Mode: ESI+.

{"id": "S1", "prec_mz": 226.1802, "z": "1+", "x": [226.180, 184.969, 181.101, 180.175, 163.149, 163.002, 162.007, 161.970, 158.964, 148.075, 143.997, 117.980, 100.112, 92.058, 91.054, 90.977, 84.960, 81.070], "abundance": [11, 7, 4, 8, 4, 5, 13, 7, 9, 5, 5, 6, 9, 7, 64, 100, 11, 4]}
Ion formula probably C13H24NO2+. Some main peaks are unassigned, so the spectrum may be mixed. Eluted at 543 s.

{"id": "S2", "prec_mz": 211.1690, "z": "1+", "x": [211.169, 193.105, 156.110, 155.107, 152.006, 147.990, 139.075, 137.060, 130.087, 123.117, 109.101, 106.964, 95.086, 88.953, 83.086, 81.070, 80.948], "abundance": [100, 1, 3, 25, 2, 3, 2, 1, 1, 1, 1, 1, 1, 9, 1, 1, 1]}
C13H23O2+; most likely C13H22O2 as [M+H]+. No structure assigned. Eluted at 555 s.
Peak formulas, by exact mass: 95.086 C7H11+; 109.101 C8H13+; 123.117 C9H15+; 139.075 C8H11O2+; 155.107 C9H15O2+; 211.169 C13H23O2+ precursor

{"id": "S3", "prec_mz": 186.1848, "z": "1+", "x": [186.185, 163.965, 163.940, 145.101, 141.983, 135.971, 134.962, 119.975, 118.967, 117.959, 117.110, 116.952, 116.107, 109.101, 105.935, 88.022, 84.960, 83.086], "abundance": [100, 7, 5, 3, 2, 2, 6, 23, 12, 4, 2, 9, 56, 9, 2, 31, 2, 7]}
C11H24NO+; most likely C11H23NO as [M+H]+. No structure assigned. Eluted at 585 s.

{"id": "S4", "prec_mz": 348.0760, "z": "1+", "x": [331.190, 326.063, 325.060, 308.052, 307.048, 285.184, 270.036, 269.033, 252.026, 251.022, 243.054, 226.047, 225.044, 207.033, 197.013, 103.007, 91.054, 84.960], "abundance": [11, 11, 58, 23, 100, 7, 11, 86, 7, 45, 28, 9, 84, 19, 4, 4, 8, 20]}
Likely metal adduct ion. Eluted at 528 s.

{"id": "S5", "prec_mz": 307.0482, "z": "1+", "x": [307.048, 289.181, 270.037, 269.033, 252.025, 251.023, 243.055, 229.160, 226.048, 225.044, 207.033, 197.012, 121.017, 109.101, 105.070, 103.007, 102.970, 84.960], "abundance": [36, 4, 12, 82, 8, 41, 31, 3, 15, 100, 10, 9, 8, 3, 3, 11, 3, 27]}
Likely metal adduct ion. Eluted at 532 s.

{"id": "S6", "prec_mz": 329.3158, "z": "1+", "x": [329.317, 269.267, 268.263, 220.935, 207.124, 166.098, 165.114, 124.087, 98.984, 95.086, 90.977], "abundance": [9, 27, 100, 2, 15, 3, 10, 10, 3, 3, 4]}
[M+H]+ of C19H40N2O2; probably N,N-dimethyl-3-(tetradecanoylamino)propan-1-amine oxide, CCCCCCCCCCCCCC(=O)NCCC[N+](C)(C)[O-] or a near isomer. Eluted at 581 s.
Peak formulas, by exact mass: 268.263 C17H34NO+; 329.317 C19H41N2O2+ precursor
Ranked candidates for C19H40N2O2 [M+H]+: N,N-dimethyl-3-(tetradecanoylamino)propan-1-amine oxide, CCCCCCCCCCCCCC(=O)NCCC[N+](C)(C)[O-] 0.71; not listed 0.29

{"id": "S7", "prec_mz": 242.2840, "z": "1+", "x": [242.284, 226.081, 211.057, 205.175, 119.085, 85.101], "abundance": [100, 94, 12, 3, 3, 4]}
Ion formula probably C16H36N+. Some main peaks are unassigned, so the spectrum may be mixed. Eluted at 551 s.

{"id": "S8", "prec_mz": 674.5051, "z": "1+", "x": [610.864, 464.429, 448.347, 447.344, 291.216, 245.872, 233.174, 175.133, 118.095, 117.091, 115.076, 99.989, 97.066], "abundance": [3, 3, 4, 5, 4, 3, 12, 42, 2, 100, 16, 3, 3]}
[M+NH4]+ of C33H68O12, probably PPG (11), CC(O)COC(C)COC(C)COC(C)COC(C)COC(C)COC(C)COC(C)COC(C)COC(C)COC(C)CO. Eluted at 573 s.
Peak formulas, by exact mass: 115.076 C6H11O2+; 117.091 C6H13O2+; 175.133 C9H19O3+; 233.174 C12H25O4+
Ranked candidates for C33H68O12 [M+NH4]+: PPG (11), CC(O)COC(C)COC(C)COC(C)COC(C)COC(C)COC(C)COC(C)COC(C)COC(C)COC(C)CO 0.70; not listed 0.30

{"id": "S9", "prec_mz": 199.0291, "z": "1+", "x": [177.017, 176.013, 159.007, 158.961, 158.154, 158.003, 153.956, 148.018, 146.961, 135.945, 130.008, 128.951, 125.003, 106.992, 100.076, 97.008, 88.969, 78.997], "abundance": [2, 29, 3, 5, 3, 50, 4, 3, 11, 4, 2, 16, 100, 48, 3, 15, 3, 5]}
Reads as iron adduct ion (FeC7H13NO2+). A better scan would help confirm this. Eluted at 564 s.

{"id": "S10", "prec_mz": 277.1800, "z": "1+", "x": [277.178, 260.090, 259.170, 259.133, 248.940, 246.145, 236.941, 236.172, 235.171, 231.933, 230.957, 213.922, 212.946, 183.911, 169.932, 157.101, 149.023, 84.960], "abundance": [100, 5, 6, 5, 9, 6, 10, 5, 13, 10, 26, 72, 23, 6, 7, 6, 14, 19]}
Ion formula probably C17H25O3+. A better scan would help confirm this. Some main peaks are unassigned, so the spectrum may be mixed. Eluted at 552 s.

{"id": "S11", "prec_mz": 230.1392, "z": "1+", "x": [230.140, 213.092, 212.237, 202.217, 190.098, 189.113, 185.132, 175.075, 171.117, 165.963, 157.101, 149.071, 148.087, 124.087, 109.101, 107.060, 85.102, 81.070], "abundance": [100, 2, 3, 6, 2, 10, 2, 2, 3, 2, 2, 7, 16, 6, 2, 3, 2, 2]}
Ion formula probably C12H16N5+. Eluted at 579 s.
Peak formulas, by exact mass: 81.070 C6H9+; 85.102 C6H13+; 107.060 C6H7N2+; 109.101 C8H13+; 124.087 C6H10N3+; 148.087 C8H10N3+; 189.113 C10H13N4+; 230.140 C12H16N5+ precursor

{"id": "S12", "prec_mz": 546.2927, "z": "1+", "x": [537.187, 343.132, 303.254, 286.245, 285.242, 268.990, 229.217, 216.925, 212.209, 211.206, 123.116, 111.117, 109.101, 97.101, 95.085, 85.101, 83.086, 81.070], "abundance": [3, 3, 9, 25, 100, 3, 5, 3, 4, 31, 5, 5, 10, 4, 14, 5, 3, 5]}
A weak lead: SQMG 14:0, C23H44O11S, [M+NH4]+. Eluted at 583 s.
Peak formulas, by exact mass: 81.070 C6H9+; 85.101 C6H13+; 95.085 C7H11+; 97.101 C7H13+; 109.101 C8H13+; 111.117 C8H15+; 123.116 C9H15+; 211.206 C14H27O+; 229.217 C14H29O2+; 285.242 C17H33O3+; 303.254 C17H35O4+

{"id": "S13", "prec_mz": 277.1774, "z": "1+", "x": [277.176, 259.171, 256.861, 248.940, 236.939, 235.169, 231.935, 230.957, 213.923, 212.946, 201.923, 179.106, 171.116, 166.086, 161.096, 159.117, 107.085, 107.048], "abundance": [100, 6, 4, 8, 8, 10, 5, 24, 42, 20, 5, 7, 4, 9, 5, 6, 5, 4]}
Ion formula probably C15H26NaO3+. A better scan would help confirm this. Eluted at 558 s.

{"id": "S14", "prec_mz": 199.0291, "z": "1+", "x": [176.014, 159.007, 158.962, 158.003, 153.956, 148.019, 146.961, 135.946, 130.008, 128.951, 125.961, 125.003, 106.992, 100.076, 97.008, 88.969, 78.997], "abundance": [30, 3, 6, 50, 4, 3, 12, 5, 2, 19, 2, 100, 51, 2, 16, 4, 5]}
Reads as iron adduct ion (FeC7H13NO2+). A better scan would help confirm this. Eluted at 547 s.

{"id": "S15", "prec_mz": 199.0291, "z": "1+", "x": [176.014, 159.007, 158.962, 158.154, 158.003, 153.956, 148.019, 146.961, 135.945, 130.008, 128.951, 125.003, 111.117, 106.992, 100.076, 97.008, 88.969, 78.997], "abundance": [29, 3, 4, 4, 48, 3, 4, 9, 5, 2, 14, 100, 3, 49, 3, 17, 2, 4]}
Reads as iron adduct ion (FeC7H13NO2+). A better scan would help confirm this. Eluted at 569 s.

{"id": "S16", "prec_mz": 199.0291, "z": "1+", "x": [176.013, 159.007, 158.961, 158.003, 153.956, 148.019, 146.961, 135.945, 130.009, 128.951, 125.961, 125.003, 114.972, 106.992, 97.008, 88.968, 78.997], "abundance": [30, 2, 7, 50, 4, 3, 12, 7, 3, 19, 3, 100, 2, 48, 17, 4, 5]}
Reads as iron adduct ion (FeC7H13NO2+). A better scan would help confirm this. Eluted at 533 s.

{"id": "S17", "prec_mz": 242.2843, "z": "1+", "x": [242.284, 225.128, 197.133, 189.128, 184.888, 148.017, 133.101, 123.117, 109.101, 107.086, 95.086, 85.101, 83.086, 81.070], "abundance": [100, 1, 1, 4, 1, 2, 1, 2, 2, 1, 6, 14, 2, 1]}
The ion is C16H36N+. Eluted at 577 s.

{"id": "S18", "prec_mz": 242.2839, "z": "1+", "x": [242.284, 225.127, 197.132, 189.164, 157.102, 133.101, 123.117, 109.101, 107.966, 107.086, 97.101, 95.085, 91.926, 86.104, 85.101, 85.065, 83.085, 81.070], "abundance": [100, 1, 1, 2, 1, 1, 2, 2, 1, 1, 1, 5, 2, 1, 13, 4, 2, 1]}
The ion is C16H36N+. Possibly formed in the source. Eluted at 586 s.

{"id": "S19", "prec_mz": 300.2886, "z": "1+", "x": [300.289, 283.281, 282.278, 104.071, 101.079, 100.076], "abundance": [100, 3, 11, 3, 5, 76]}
Probably SPB 18:1;O2, C18H37NO2, as [M+H]+. Eluted at 589 s.
Peak formulas, by exact mass: 100.076 C5H10NO+; 282.278 C18H36NO+; 300.289 C18H38NO2+ precursor

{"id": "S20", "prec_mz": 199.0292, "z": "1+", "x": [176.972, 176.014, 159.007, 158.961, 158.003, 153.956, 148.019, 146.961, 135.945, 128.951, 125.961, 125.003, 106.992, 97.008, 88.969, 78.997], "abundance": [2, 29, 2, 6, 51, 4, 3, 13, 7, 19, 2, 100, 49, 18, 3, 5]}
Reads as iron adduct ion (FeC7H13NO2+). A better scan would help confirm this. Eluted at 541 s.

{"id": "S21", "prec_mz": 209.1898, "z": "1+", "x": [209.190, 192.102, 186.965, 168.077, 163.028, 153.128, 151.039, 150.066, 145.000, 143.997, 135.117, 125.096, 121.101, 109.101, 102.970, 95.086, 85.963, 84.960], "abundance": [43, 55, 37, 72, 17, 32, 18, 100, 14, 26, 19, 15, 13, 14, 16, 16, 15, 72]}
The ion is C14H25O+. Some main peaks are unassigned, so the spectrum may be mixed. Eluted at 569 s.

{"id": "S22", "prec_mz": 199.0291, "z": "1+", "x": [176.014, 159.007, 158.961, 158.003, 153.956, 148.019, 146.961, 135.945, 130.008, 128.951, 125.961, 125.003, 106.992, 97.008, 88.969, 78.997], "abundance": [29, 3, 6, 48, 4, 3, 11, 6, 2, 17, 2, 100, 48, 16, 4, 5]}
Reads as iron adduct ion (FeC7H13NO2+). A better scan would help confirm this. Eluted at 552 s.

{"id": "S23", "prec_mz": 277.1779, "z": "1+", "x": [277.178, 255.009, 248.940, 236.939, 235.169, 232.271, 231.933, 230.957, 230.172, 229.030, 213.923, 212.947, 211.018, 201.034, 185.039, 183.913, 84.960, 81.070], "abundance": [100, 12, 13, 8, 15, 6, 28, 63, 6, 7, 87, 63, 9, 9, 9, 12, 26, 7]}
Fragments with one fitting formula: 81.070 C6H9+. Eluted at 528 s.

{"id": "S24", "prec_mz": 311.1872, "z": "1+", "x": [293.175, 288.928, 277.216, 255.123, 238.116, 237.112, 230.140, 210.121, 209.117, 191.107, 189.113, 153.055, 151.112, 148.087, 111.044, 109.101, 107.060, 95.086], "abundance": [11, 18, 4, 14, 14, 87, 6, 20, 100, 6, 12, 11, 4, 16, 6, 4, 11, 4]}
Ion formula probably C17H27O5+. Eluted at 552 s.
Peak formulas, by exact mass: 111.044 C6H7O2+; 148.087 C10H12O+•; 153.055 C8H9O3+; 189.113 C9H17O4+; 191.107 C12H15O2+; 209.117 C12H17O3+; 237.112 C13H17O4+; 255.123 C13H19O5+; 293.175 C17H25O4+

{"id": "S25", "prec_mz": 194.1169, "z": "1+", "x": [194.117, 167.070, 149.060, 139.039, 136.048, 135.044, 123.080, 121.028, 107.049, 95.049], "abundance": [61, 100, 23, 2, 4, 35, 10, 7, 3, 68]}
The ion is C11H16NO2+. Eluted at 584 s.
Peak formulas, by exact mass: 95.049 C6H7O+; 121.028 C7H5O2+; 123.080 C8H11O+; 135.044 C8H7O2+; 149.060 C9H9O2+; 194.117 C11H16NO2+ precursor

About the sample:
Source given for the study: environmental samples
Acquired on: Q Exactive
Preparation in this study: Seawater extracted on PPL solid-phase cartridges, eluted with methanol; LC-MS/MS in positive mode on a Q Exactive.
Material: seawater dissolved organic matter
Method: positive mode
Extract: PPL solid-phase extraction
Data set: Marine DOM Hawaii K-Bay Survey
MassIVE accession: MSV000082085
